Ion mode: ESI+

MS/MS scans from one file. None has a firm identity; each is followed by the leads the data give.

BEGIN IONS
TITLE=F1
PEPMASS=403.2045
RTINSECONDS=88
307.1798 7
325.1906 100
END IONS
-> C22H31N2O3S+; most likely C22H30N2O3S as [M+H]+. No structure assigned. Estimated probability 0.71.
Chance of each structure for C22H30N2O3S [M+H]+: C=CC1CN2CCC1CC2C(OS(C)(C)O)c1ccnc2ccc(OC)cc12 (in silico) (0.10) | COc1ccc2nccc(C(O)C3CC4CCN3CC4CCSCCO)c2c1 (0.04) | none of these (0.86)
Annotated peaks: m/z 307.1798 C20H23N2O+ (C2H8O2S lost) | m/z 325.1906 C20H25N2O2+ (C2H6OS lost)

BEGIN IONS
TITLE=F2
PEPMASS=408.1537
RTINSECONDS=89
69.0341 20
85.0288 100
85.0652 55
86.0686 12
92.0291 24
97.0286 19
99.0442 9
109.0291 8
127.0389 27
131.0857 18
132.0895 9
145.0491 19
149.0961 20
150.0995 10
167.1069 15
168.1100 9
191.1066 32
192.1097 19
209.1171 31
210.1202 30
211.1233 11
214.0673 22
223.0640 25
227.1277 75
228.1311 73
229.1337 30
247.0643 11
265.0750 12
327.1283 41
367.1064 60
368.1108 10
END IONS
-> Small ions: 167.1069 C10H15O2+, 149.0961 C10H13O+, 131.0857 C10H11+, 127.0389 C6H7O3+, 99.0442 C5H7O2+, 97.0286 C5H5O2+, 85.0652 C5H9O+, 85.0288 C4H5O2+.

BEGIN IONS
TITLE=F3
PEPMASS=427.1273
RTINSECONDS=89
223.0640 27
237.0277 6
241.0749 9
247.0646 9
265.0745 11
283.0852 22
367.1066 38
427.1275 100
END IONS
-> Likely metal adduct ion. Estimated probability 0.52.

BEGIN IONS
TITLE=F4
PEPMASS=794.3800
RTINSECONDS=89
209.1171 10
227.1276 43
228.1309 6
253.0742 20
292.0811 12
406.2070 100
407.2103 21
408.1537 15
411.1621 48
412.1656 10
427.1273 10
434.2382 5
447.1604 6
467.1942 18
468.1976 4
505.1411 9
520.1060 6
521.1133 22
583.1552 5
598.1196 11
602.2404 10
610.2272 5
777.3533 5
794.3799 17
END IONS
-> Tentatively 12:4+3O fatty acyl hexoside, O=C(O)CC1CCC(=O)C1CC=CCCOC1OC(CO)C(O)C(O)C1O or a related isomer (C18H28O9, [2M+NH4]+). Class: Fatty Acyls. This ion alone may not settle the call. Estimated probability 0.67.
Annotated peaks: m/z 209.1171 C12H17O3+ | m/z 227.1276 C12H19O4+ | m/z 253.0742 C15H11NO3+• | m/z 292.0811 C14H14NO6+ | m/z 406.2070 C18H32NO9+ | m/z 411.1621 C30H21NO+• | m/z 427.1273 C22H21NO8+• | m/z 434.2382 C20H36NO9+ | m/z 505.1411 C17H29O17+ | m/z 521.1133 C20H25O16+ | m/z 777.3533 C36H57O18+ (NH3 lost) | m/z 794.3799 C36H60NO18+ precursor

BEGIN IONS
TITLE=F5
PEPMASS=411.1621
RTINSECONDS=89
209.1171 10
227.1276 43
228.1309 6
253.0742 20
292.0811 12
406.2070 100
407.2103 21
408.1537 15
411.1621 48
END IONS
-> Ion formula C18H28NaO9+; adduct and structure open. This ion alone may not settle the call. Much of the strong signal is not assigned to this ion.

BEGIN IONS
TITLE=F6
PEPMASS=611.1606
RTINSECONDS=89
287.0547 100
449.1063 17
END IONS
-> Ion formula C27H31O16+; adduct and structure open. Class: Flavonoids. Estimated probability 1.00.
Annotated peaks: m/z 287.0547 C15H11O6+

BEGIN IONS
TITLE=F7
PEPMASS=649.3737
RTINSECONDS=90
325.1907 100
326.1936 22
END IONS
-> Ion formula C40H49N4O4+; adduct and structure open. A better scan would help confirm this. Estimated probability 0.95.
Annotated peaks: m/z 325.1907 C20H25N2O2+

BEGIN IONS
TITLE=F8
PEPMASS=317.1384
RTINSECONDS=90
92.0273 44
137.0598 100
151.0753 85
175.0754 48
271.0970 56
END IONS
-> C18H21O5+; most likely C18H20O5 as [M+H]+. No structure assigned. Estimated probability 0.82.
Annotated peaks: m/z 137.0598 C8H9O2+ | m/z 151.0753 C9H11O2+ | m/z 175.0754 C11H11O2+ | m/z 271.0970 C16H15O4+ (C2H6O lost)
